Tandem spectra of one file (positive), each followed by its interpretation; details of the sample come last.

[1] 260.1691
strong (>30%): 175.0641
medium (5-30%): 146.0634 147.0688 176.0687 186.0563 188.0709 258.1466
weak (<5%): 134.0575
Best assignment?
C16H22NO2+; most likely C16H21NO2 as [M+H]+. No structure assigned. Observed at 293 s.
Structure candidates for C16H21NO2 [M+H]+, most likely first: 2-heptyl-3-hydroxy-4(1H)-Quinolone, CCCCCCCc1nc2ccccc2c(O)c1O, p=0.25; something else, p=0.75
Peak assignments: m/z 188.0709 C11H10NO2+ loss of C5H12

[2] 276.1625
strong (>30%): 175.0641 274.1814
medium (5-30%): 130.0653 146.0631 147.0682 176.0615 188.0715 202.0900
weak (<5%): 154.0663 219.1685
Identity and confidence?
C16H22NO3+; most likely C16H21NO3 as [M+H]+. No structure assigned. A better scan would help confirm this. Observed at 283 s.
Structure candidates, most likely first: 2-heptyl-1,3-dihydroxyquinolin-4-one, CCCCCCCc1c(O)c(=O)c2ccccc2n1O as [M+H]+, p=0.10; 1-hydroxy-2-(7-hydroxyheptyl)quinolin-1-ium-4-ol, OCCCCCCCc1cc(O)c2ccccc2[n+]1O as [M+H]+, p=0.08; 3-hydroxy-2-(7-hydroxyheptyl)-1H-quinolin-4-one, OCCCCCCCc1nc2ccccc2c(O)c1O as [M+H]+ (in silico), p=0.08; something else, p=0.74
Peak assignments: m/z 130.0653 C9H8N+; m/z 188.0715 C11H10NO2+ loss of C5H12O

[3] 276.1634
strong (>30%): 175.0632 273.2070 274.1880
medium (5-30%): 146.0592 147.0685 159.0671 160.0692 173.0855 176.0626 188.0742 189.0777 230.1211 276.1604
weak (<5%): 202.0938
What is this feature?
C16H22NO3+; most likely C16H21NO3 as [M+H]+. No structure assigned. Much of the strong signal is not assigned to this ion. Observed at 266 s.

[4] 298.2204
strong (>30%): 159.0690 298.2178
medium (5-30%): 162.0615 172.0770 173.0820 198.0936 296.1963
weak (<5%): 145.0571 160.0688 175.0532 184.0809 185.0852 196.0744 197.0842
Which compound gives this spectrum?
Tentative composition C20H28NO+. Observed at 268 s.
Structure candidates for C20H27NO [M+H]+, most likely first: 2-[(Z)-undec-4-enyl]-1H-quinolin-4-one, CCCCCCC=CCCCc1cc(=O)c2ccccc2[nH]1, p=0.07; 2-undec-3-enyl-1H-quinolin-4-one, CCCCCCCC=CCCc1cc(=O)c2ccccc2[nH]1, p=0.05; something else, p=0.88
Peak assignments: m/z 172.0770 C11H10NO+; m/z 198.0936 C13H12NO+; m/z 298.2178 precursor

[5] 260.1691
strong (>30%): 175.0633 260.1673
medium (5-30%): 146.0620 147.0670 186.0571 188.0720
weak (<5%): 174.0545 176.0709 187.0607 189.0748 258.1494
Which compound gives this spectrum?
C16H22NO2+; most likely C16H21NO2 as [M+H]+. No structure assigned. Observed at 275 s.
Structure candidates for C16H21NO2 [M+H]+, most likely first: 2-heptyl-3-hydroxy-4(1H)-Quinolone, CCCCCCCc1nc2ccccc2c(O)c1O, p=0.25; something else, p=0.75
Peak assignments: m/z 174.0545 C10H8NO2+ loss of C6H14; m/z 176.0709 C10H10NO2+ loss of C6H12; m/z 188.0720 C11H10NO2+ loss of C5H12; m/z 260.1673 precursor

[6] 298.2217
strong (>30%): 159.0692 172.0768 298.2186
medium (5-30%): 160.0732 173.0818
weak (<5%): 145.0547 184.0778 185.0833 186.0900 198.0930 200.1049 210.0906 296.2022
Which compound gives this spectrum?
Tentatively CCCCCCCCC=CCc1cc(=O)c2ccccc2[nH]1 or a related isomer (C20H27NO, [M+H]+). Observed at 287 s.
Structure candidates for C20H27NO [M+H]+, most likely first: CCCCCCCCC=CCc1cc(=O)c2ccccc2[nH]1, p=0.52; 2-[(E)-dec-1-enyl]-1-methylquinolin-4-one, CCCCCCCCC=Cc1cc(=O)c2ccccc2n1C, p=0.06; 2-octyl-1-prop-1-enylquinolin-4-one, CC=Cn1c(CCCCCCCC)cc(=O)c2ccccc21, p=0.04; something else, p=0.38
Peak assignments: m/z 172.0768 C11H10NO+; m/z 184.0778 C12H10NO+; m/z 186.0900 C12H12NO+; m/z 198.0930 C13H12NO+; m/z 200.1049 C13H14NO+ loss of C7H14; m/z 298.2186 precursor

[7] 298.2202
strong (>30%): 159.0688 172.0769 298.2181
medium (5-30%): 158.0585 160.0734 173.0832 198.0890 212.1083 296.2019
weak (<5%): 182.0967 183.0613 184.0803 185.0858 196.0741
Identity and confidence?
Tentatively CCCCCCCCC=CCc1cc(=O)c2ccccc2[nH]1 or a related isomer (C20H27NO, [M+H]+). Class: Quinolines and derivatives. Observed at 271 s.
Structure candidates for C20H27NO [M+H]+, most likely first: CCCCCCCCC=CCc1cc(=O)c2ccccc2[nH]1, p=0.48; 2-[(E)-dec-1-enyl]-1-methylquinolin-4-one, CCCCCCCCC=Cc1cc(=O)c2ccccc2n1C, p=0.06; 2-octyl-1-prop-1-enylquinolin-4-one, CC=Cn1c(CCCCCCCC)cc(=O)c2ccccc21, p=0.04; something else, p=0.42
Peak assignments: m/z 158.0585 C10H8NO+; m/z 172.0769 C11H10NO+; m/z 182.0967 C13H12N+; m/z 198.0890 C13H12NO+; m/z 212.1083 C14H14NO+ loss of C6H14; m/z 298.2181 precursor

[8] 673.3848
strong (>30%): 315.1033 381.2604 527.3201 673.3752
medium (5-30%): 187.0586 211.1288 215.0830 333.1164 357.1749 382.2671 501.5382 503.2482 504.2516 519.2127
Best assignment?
Tentatively Rha-Rha-C10-C10, CCCCCCCC(CC(=O)O)OC(=O)CC(CCCCCCC)OC1OC(C)C(O)C(O)C1OC1OC(C)C(O)C(O)C1O or a related isomer (C32H58O13, [M+Na]+). Observed at 289 s.
Structure candidates for C32H58O13 [M+Na]+, most likely first: Rha-Rha-C10-C10, CCCCCCCC(CC(=O)O)OC(=O)CC(CCCCCCC)OC1OC(C)C(O)C(O)C1OC1OC(C)C(O)C(O)C1O, p=0.62; CCCCCCCC(CC(=O)O)OC(=O)CC(CCCCCCC)OC1OC(C)C(O)C(OC2OC(C)C(O)C(O)C2O)C1O, p=0.06; CCCCCCCC(CC(=O)O)OC(=O)CC(CCCCCCC)OC1(OC2OC(C)C(O)C(O)C2O)COC(C)C(O)C1O, p=0.05; CCCCCC(C)C(CC(=O)O)OC(=O)CC(OC1OC(C)C(O)C(O)C1OC1OC(C)C(O)C(O)C1O)C(C)CCCCC, p=0.04; something else, p=0.23
Peak assignments: m/z 211.1288 C10H20NaO3+; m/z 357.1749 C14H29O10+; m/z 673.3752 precursor

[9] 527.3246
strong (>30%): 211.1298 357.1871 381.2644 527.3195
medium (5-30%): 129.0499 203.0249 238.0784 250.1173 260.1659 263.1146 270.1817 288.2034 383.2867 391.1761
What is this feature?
[M+Na]+ of C26H48O9; probably Rha-C10-C10, CCCCCCCC(CC(=O)O)OC(=O)CC(CCCCCCC)OC1OC(C)C(O)C(O)C1O or a near isomer. A better scan would help confirm this. Observed at 292 s.
Structure candidates for C26H48O9 [M+Na]+, most likely first: Rha-C10-C10, CCCCCCCC(CC(=O)O)OC(=O)CC(CCCCCCC)OC1OC(C)C(O)C(O)C1O, p=0.70; something else, p=0.30
Peak assignments: m/z 211.1298 C10H20NaO3+; m/z 263.1146 C11H19O7+; m/z 527.3195 precursor

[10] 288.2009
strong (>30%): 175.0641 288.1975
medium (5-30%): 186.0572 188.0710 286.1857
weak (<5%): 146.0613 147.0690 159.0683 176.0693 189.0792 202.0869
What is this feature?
Likely calcium adduct ion: CaC17H30N+. Observed at 287 s.

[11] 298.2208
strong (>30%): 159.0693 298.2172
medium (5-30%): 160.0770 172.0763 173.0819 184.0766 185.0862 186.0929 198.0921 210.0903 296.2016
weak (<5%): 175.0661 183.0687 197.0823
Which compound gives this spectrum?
C20H28NO+; most likely C20H27NO as [M+H]+. No structure assigned. A better scan would help confirm this. Observed at 291 s.
Structure candidates for C20H27NO [M+H]+, most likely first: 2-[(E)-undec-2-enyl]-3H-quinolin-4-one, CCCCCCCCC=CCC1=Nc2ccccc2C(=O)C1, p=0.14; 3-ethyl-2-non-1-enyl-1H-quinolin-4-one, CCCCCCCC=Cc1[nH]c2ccccc2c(=O)c1CC, p=0.06; something else, p=0.80
Peak assignments: m/z 160.0770 C10H10NO+; m/z 172.0763 C11H10NO+; m/z 184.0766 C12H10NO+; m/z 186.0929 C12H12NO+; m/z 198.0921 C13H12NO+; m/z 298.2172 precursor

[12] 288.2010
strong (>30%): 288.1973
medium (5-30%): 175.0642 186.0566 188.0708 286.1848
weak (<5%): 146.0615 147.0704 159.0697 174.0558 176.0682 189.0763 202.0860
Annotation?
Likely calcium adduct ion: CaC17H30N+. Observed at 289 s.

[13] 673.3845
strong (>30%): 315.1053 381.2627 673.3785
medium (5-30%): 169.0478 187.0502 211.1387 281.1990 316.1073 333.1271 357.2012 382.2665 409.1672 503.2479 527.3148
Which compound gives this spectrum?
Tentative composition C32H58NaO13+. A better scan would help confirm this. Observed at 279 s.
Structure candidates for C32H58O13 [M+Na]+, most likely first: Rha-Rha-C10-C10, CCCCCCCC(CC(=O)O)OC(=O)CC(CCCCCCC)OC1OC(C)C(O)C(O)C1OC1OC(C)C(O)C(O)C1O, p=0.28; CCCCCCCC(CC(=O)O)OC(=O)CC(CCCCCCC)OC1OC(C)C(O)C(OC2OC(C)C(O)C(O)C2O)C1O, p=0.11; CCCCCCCC(CC(=O)O)OC(=O)CC(CCCCCCC)OC1(OC2OC(C)C(O)C(O)C2O)COC(C)C(O)C1O, p=0.05; CCCCCC(C)C(CC(=O)O)OC(=O)CC(OC1OC(C)C(O)C(O)C1OC1OC(C)C(O)C(O)C1O)C(C)CCCCC, p=0.04; something else, p=0.52
Peak assignments: m/z 281.1990 C13H29O6+; m/z 527.3148 C26H48NaO9+; m/z 673.3785 precursor

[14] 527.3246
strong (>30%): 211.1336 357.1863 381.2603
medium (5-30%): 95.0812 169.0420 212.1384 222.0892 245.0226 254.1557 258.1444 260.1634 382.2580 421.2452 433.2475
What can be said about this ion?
Tentatively Rha-C10-C10, CCCCCCCC(CC(=O)O)OC(=O)CC(CCCCCCC)OC1OC(C)C(O)C(O)C1O or a related isomer (C26H48O9, [M+Na]+). A better scan would help confirm this. Observed at 290 s.
Structure candidates for C26H48O9 [M+Na]+, most likely first: Rha-C10-C10, CCCCCCCC(CC(=O)O)OC(=O)CC(CCCCCCC)OC1OC(C)C(O)C(O)C1O, p=0.65; CCCCCCCCC(OC(=O)CC(CCCCCCC)OC1OC(C)C(O)C(O)C1O)C(=O)O, p=0.03; something else, p=0.32
Peak assignments: m/z 211.1336 C12H19O3+; m/z 357.1863 C16H30NaO7+; m/z 381.2603 C20H38NaO5+; m/z 433.2475 C21H37O9+ loss of C5H11Na

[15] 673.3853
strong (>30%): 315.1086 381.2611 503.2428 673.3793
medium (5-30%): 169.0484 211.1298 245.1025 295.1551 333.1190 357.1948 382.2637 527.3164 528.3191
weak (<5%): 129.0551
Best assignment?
Tentative composition C32H58NaO13+. A better scan would help confirm this. Observed at 285 s.
Structure candidates for C32H58O13 [M+Na]+, most likely first: Rha-Rha-C10-C10, CCCCCCCC(CC(=O)O)OC(=O)CC(CCCCCCC)OC1OC(C)C(O)C(O)C1OC1OC(C)C(O)C(O)C1O, p=0.24; CCCCCCCC(CC(=O)O)OC(=O)CC(CCCCCCC)OC1OC(C)C(O)C(OC2OC(C)C(O)C(O)C2O)C1O, p=0.08; CCCCCC(C)C(CC(=O)O)OC(=O)CC(OC1OC(C)C(O)C(O)C1OC1OC(C)C(O)C(O)C1O)C(C)CCCCC, p=0.05; something else, p=0.63
Peak assignments: m/z 129.0551 C6H9O3+; m/z 211.1298 C10H20NaO3+; m/z 245.1025 C11H17O6+; m/z 295.1551 C16H23O5+; m/z 357.1948 C18H29O7+; m/z 527.3164 C26H48NaO9+; m/z 673.3793 precursor

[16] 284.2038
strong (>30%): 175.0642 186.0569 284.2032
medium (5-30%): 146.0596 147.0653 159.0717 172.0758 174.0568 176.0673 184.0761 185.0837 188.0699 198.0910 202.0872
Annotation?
Tentative composition C19H26NO+. A better scan would help confirm this. Much of the strong signal is not assigned to this ion. Observed at 286 s.

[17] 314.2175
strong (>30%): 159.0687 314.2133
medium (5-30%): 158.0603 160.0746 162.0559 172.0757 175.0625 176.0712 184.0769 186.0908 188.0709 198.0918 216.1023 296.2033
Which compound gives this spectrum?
Likely calcium adduct ion: CaC17H33NNa+. Observed at 291 s.

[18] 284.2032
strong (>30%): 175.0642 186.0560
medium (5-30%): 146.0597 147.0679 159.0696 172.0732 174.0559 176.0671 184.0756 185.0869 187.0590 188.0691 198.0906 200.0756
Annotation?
Likely calcium adduct ion: CaC13H30N3O+. Observed at 283 s.

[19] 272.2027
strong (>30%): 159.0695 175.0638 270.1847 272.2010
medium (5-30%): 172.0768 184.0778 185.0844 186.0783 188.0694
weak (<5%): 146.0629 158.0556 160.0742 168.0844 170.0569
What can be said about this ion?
Tentatively 2-Nonylquinolin-4(1h)-One, CCCCCCCCCc1cc(=O)c2ccccc2[nH]1 (C18H25NO, [M+H]+). Observed at 281 s.

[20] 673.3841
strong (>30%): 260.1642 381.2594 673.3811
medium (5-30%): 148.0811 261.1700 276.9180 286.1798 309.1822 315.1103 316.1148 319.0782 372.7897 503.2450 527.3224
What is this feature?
Tentative composition C32H58NaO13+. A better scan would help confirm this. Observed at 261 s.
Structure candidates for C32H58O13 [M+Na]+, most likely first: Rha-Rha-C10-C10, CCCCCCCC(CC(=O)O)OC(=O)CC(CCCCCCC)OC1OC(C)C(O)C(O)C1OC1OC(C)C(O)C(O)C1O, p=0.35; CCCCCCCC(CC(=O)O)OC(=O)CC(CCCCCCC)OC1OC(C)C(O)C(OC2OC(C)C(O)C(O)C2O)C1O, p=0.03; CCCCCCCC(CC(=O)O)OC(=O)CC(CCCCCCC)OC1(OC2OC(C)C(O)C(O)C2O)COC(C)C(O)C1O, p=0.03; something else, p=0.59
Peak assignments: m/z 315.1103 C14H19O8+; m/z 673.3811 precursor

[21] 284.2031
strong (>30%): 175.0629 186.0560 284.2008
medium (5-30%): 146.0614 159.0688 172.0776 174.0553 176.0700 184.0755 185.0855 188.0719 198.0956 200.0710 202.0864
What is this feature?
Tentative composition C19H26NO+. A better scan would help confirm this. Much of the strong signal is not assigned to this ion. Observed at 288 s.

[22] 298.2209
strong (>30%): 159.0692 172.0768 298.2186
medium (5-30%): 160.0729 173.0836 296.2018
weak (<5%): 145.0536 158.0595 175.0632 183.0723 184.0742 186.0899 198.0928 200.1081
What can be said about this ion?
Tentatively CCCCCCCCC=CCc1cc(=O)c2ccccc2[nH]1 or a related isomer (C20H27NO, [M+H]+). Observed at 277 s.
Structure candidates for C20H27NO [M+H]+, most likely first: CCCCCCCCC=CCc1cc(=O)c2ccccc2[nH]1, p=0.52; 2-[(E)-dec-1-enyl]-1-methylquinolin-4-one, CCCCCCCCC=Cc1cc(=O)c2ccccc2n1C, p=0.06; 2-octyl-1-prop-1-enylquinolin-4-one, CC=Cn1c(CCCCCCCC)cc(=O)c2ccccc21, p=0.04; something else, p=0.38
Peak assignments: m/z 158.0595 C10H8NO+; m/z 172.0768 C11H10NO+; m/z 184.0742 C12H10NO+; m/z 186.0899 C12H12NO+; m/z 198.0928 C13H12NO+; m/z 200.1081 C13H14NO+ loss of C7H14; m/z 298.2186 precursor

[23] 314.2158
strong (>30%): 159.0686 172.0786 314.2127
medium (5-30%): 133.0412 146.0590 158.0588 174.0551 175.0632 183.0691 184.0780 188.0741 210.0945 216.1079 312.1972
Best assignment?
Tentative composition C20H28NO2+. A better scan would help confirm this. Observed at 268 s.

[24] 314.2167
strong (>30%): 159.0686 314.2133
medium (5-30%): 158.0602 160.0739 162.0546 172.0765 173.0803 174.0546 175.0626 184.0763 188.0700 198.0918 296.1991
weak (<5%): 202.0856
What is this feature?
C20H28NO2+; most likely C20H27NO2 as [M+H]+. No structure assigned. Observed at 289 s.
Peak assignments: m/z 158.0602 C10H8NO+; m/z 162.0546 C9H8NO2+; m/z 172.0765 C11H10NO+; m/z 174.0546 C10H8NO2+; m/z 184.0763 C12H10NO+; m/z 188.0700 C11H10NO2+; m/z 198.0918 C13H12NO+; m/z 202.0856 C12H12NO2+; m/z 296.1991 C20H26NO+ loss of H2O

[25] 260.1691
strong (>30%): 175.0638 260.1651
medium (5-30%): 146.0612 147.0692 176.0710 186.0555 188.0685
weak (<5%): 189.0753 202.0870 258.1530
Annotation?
C16H22NO2+; most likely C16H21NO2 as [M+H]+. No structure assigned. Observed at 281 s.
Structure candidates for C16H21NO2 [M+H]+, most likely first: 2-heptyl-3-hydroxy-4(1H)-Quinolone, CCCCCCCc1nc2ccccc2c(O)c1O, p=0.25; something else, p=0.75
Peak assignments: m/z 146.0612 C9H8NO+; m/z 176.0710 C10H10NO2+ loss of C6H12; m/z 188.0685 C11H10NO2+ loss of C5H12; m/z 202.0870 C12H12NO2+ loss of C4H10; m/z 260.1651 precursor

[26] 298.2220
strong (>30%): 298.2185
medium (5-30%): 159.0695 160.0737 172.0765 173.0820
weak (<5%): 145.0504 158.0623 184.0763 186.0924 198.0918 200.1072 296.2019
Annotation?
Tentatively CCCCCCCCC=CCc1cc(=O)c2ccccc2[nH]1 or a related isomer (C20H27NO, [M+H]+). Class: Quinolines and derivatives. Observed at 289 s.
Structure candidates for C20H27NO [M+H]+, most likely first: CCCCCCCCC=CCc1cc(=O)c2ccccc2[nH]1, p=0.53; 2-[(E)-dec-1-enyl]-1-methylquinolin-4-one, CCCCCCCCC=Cc1cc(=O)c2ccccc2n1C, p=0.06; 2-octyl-1-prop-1-enylquinolin-4-one, CC=Cn1c(CCCCCCCC)cc(=O)c2ccccc21, p=0.04; something else, p=0.37
Peak assignments: m/z 172.0765 C11H10NO+; m/z 184.0763 C12H10NO+; m/z 186.0924 C12H12NO+; m/z 198.0918 C13H12NO+; m/z 200.1072 C13H14NO+ loss of C7H14; m/z 298.2185 precursor

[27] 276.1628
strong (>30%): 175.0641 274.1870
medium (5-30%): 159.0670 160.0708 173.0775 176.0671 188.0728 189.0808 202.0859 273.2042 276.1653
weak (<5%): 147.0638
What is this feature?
C16H22NO3+; most likely C16H21NO3 as [M+H]+. No structure assigned. Much of the strong signal is not assigned to this ion. Observed at 268 s.

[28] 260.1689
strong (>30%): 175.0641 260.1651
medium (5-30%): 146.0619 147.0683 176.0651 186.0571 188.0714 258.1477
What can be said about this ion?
C16H22NO2+; most likely C16H21NO2 as [M+H]+. No structure assigned. Observed at 285 s.
Structure candidates for C16H21NO2 [M+H]+, most likely first: 2-heptyl-3-hydroxy-4(1H)-Quinolone, CCCCCCCc1nc2ccccc2c(O)c1O, p=0.25; something else, p=0.75
Peak assignments: m/z 146.0619 C9H8NO+; m/z 188.0714 C11H10NO2+ loss of C5H12; m/z 260.1651 precursor

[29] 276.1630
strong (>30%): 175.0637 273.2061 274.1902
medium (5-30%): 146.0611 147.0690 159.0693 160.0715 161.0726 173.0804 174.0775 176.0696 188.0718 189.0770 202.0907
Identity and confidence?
Tentative composition C16H22NO3+. A better scan would help confirm this. Much of the strong signal is not assigned to this ion. Observed at 273 s.

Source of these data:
Organism or sample type: Pseudomonas aeruginosa
Mass spectrometer: microTOF LC
Preparation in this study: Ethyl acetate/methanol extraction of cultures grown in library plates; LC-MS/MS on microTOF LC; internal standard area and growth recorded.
Extract: ethyl acetate/methanol
Strain: PA14
Genotype: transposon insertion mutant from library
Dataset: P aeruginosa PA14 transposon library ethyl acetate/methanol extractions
Tags: proteomics
